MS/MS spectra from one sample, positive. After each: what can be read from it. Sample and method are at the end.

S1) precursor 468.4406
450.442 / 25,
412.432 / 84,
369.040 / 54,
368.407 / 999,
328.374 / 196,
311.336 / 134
Composition C29H58NO3+; not identified further. This scan alone may not settle the call. It comes off at 51.2 min.

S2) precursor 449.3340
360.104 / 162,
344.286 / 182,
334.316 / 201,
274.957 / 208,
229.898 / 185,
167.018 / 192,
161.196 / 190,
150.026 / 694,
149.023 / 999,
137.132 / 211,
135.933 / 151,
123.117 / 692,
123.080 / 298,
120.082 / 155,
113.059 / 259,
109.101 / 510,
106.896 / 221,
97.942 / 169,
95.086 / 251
Fragments with one fitting formula: 137.132 C10H17+, 123.117 C9H15+, 109.101 C8H13+, 95.086 C7H11+. It comes off at 51.1 min.

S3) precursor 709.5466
709.541 / 42 <C37H78N2O8P+ (precursor)>,
187.081 / 37,
186.077 / 274,
185.076 / 355,
184.073 / 999 <C5H15NO4P+>
A weak lead: PC 29:0, C37H74NO8P, [M+NH4]+. This scan alone may not settle the call. Confidence 0.62. It comes off at 51.7 min.

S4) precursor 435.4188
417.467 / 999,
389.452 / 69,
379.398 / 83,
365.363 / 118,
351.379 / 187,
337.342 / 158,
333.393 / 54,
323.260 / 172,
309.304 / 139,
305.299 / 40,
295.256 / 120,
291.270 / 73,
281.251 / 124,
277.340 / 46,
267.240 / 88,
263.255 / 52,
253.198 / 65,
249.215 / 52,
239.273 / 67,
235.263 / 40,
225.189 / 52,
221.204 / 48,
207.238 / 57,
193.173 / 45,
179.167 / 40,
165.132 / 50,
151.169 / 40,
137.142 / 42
Composition C29H55O2+; not identified further. This scan alone may not settle the call. Some main peaks are unassigned, so the spectrum may be mixed. It comes off at 52.1 min.

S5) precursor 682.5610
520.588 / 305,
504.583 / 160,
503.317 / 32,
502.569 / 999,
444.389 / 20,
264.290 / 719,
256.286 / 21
Composition C40H76NO7+; not identified further. This scan alone may not settle the call. Some main peaks are unassigned, so the spectrum may be mixed. It comes off at 52.3 min.

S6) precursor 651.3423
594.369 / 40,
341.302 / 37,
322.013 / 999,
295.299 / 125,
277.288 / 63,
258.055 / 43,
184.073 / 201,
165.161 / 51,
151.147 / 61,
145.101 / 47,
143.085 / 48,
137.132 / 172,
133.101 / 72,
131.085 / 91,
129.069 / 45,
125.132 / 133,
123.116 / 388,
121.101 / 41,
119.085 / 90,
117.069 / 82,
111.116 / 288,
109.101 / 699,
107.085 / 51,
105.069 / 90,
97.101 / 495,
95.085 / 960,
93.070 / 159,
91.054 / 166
Fragments with one fitting formula: 137.132 C10H17+, 133.101 C10H13+, 131.085 C10H11+, 125.132 C9H17+, 123.116 C9H15+, 119.085 C9H11+, 117.069 C9H9+, 111.116 C8H15+, 109.101 C8H13+, 107.085 C8H11+, 105.069 C8H9+, 97.101 C7H13+, 95.085 C7H11+, 93.070 C7H9+, 91.054 C7H7+. Often a marker: 91.054 (benzyl or tropylium); isomers are possible. It comes off at 51.6 min.

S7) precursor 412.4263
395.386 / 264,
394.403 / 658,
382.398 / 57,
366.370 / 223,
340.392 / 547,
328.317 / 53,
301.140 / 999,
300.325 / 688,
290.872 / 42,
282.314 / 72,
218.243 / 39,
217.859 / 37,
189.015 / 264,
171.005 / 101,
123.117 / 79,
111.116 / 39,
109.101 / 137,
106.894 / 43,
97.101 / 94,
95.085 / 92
Fragments with one fitting formula: 123.117 C9H15+, 109.101 C8H13+, 97.101 C7H13+, 95.085 C7H11+. It comes off at 51.5 min.

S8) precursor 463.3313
463.330 / 999 <C30H43N2O2+ (precursor)>,
445.320 / 30 <C30H41N2O+ (loss of H2O)>,
364.209 / 17,
363.205 / 54 <C23H27N2O2+>,
351.205 / 672 <C22H27N2O2+>,
350.198 / 614 <C22H26N2O2+•>,
251.080 / 247 <C15H11N2O2+>,
239.081 / 94 <C14H11N2O2+>
Tentatively 1,4-bis(octylamino)anthracene-9,10-dione, CCCCCCCCNc1ccc(NCCCCCCCC)c2c1C(=O)c1ccccc1C2=O or a related isomer (C30H42N2O2, [M+H]+). Class: Anthracenes. Confidence 0.52. It comes off at 51.1 min.
Possible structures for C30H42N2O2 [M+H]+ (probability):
  1,4-bis(octylamino)anthracene-9,10-dione, CCCCCCCCNc1ccc(NCCCCCCCC)c2c1C(=O)c1ccccc1C2=O (0.20)
  1,4-bis(2-ethylhexylamino)anthracene-9,10-dione, CCCCC(CC)CNc1ccc(NCC(CC)CCCC)c2c1C(=O)c1ccccc1C2=O (0.20)
  none of these (0.60)

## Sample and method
Species: Homo sapiens
Acquired on: LTQ Orbitrap Velos
Preparation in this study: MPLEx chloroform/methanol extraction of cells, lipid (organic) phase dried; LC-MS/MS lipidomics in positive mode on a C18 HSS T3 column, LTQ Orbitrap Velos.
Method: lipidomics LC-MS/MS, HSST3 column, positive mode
Time: 12 h
Material: primary lung fibroblasts
Treatment: icMERS-CoV infection
Data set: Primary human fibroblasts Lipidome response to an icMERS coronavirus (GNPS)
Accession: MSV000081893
